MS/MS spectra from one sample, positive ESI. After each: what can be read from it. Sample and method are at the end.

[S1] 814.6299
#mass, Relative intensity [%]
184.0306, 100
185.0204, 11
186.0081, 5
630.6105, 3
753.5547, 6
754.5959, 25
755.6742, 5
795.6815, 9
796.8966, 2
Best ion formula, uncertain: C46H89NO8P+. This scan alone may not settle the call. RT 22.1 min.
Annotated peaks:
185.0204 C4H10O6P+

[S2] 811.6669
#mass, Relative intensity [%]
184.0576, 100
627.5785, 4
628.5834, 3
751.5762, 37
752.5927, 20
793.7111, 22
Best ion formula, uncertain: C47H92N2O6P+. This scan alone may not settle the call. Much of the strong signal is not assigned to this ion. RT 22.1 min.

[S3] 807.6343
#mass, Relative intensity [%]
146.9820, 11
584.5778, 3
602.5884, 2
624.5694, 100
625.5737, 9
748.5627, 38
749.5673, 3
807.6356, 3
Tentatively the lipid SM 40:2;O2 (C45H89N2O6P, [M+Na]+). RT 22.2 min.
Annotated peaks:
807.6356 C45H89N2NaO6P+ precursor
748.5627 C42H80NNaO6P+ (C3H9N lost)
146.9820 C2H5NaO4P+

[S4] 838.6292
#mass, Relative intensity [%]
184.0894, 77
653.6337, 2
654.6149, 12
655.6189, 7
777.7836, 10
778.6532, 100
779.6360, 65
Best ion formula, uncertain: C48H89NO8P+. This scan alone may not settle the call. RT 22.3 min.

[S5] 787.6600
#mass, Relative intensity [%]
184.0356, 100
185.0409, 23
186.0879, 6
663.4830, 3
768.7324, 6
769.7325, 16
Best ion formula, uncertain: C45H90N2O6P+. The selected precursor is its M+2 isotope peak. RT 22.3 min.

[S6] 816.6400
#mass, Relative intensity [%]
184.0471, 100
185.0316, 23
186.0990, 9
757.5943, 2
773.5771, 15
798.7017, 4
Best ion formula, uncertain: C46H89NO8P+. The selected precursor is its M+2 isotope peak. RT 22.4 min.

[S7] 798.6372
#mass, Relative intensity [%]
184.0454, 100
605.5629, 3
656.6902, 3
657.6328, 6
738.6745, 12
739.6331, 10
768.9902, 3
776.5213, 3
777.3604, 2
Best ion formula, uncertain: C46H89NO7P+. RT 22.4 min.

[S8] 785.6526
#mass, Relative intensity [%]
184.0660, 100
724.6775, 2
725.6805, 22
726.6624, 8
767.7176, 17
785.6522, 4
Ion formula C45H90N2O6P+; adduct and structure open. This scan alone may not settle the call. RT 22.5 min.

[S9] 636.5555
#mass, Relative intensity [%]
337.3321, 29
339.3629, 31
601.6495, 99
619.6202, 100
Best ion formula, uncertain: C39H74NO5+. This scan alone may not settle the call. Much of the strong signal is not assigned to this ion. RT 22.5 min.

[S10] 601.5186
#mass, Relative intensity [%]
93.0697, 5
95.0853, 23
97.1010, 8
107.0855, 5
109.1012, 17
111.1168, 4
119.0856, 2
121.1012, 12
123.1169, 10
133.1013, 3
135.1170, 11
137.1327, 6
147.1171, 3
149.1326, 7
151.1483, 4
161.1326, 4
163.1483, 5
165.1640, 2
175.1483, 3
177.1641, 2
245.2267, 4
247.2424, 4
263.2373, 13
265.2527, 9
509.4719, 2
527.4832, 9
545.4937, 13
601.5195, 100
Best ion formula, uncertain: C39H69O4+. RT 22.5 min.
Annotated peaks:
601.5195 C39H69O4+ precursor
545.4937 C36H65O3+ (C3H4O lost)
527.4832 C36H63O2+ (C3H6O2 lost)
509.4719 C36H61O+ (C3H8O3 lost)
265.2527 C18H33O+
263.2373 C18H31O+
247.2424 C18H31+
245.2267 C18H29+
177.1641 C13H21+
175.1483 C13H19+
165.1640 C12H21+
163.1483 C12H19+
161.1326 C12H17+
151.1483 C11H19+
149.1326 C11H17+
147.1171 C11H15+
137.1327 C10H17+
135.1170 C10H15+
133.1013 C10H13+
123.1169 C9H15+
121.1012 C9H13+
119.0856 C9H11+
111.1168 C8H15+
109.1012 C8H13+
107.0855 C8H11+
97.1010 C7H13+
95.0853 C7H11+
93.0697 C7H9+

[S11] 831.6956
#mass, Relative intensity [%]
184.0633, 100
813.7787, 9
Best ion formula, uncertain: C47H96N2O7P+. Another ion of the same compound would help confirm this. RT 22.5 min.
Annotated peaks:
184.0633 C11H8N2O+•

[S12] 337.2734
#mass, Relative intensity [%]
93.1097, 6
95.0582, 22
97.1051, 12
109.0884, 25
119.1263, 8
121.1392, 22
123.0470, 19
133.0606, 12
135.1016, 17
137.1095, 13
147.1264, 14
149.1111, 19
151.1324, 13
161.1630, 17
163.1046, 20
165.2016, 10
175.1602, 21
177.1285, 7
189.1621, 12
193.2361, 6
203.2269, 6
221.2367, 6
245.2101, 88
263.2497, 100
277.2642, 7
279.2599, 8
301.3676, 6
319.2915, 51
Best ion formula, uncertain: C21H37O3+. This scan alone may not settle the call. RT 22.5 min.

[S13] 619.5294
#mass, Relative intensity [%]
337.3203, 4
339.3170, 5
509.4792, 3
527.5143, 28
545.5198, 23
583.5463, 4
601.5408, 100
Likely inorganic or metal-containing ion. RT 22.5 min.

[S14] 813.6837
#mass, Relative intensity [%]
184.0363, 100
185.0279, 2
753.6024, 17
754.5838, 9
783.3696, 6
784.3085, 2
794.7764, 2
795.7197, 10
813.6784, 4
[M+H]+ of SM 42:2;O2, C47H93N2O6P. This scan alone may not settle the call. RT 22.7 min.
Annotated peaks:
813.6784 C47H94N2O6P+ precursor
753.6024 C44H84NO6P+•
184.0363 C4H11NO5P+

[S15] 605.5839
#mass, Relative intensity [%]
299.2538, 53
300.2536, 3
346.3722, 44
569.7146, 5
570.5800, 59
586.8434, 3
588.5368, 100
Likely inorganic or metal-containing ion. RT 22.7 min.

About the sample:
Mass spectrometer: LTQ Velos ETD
Sample: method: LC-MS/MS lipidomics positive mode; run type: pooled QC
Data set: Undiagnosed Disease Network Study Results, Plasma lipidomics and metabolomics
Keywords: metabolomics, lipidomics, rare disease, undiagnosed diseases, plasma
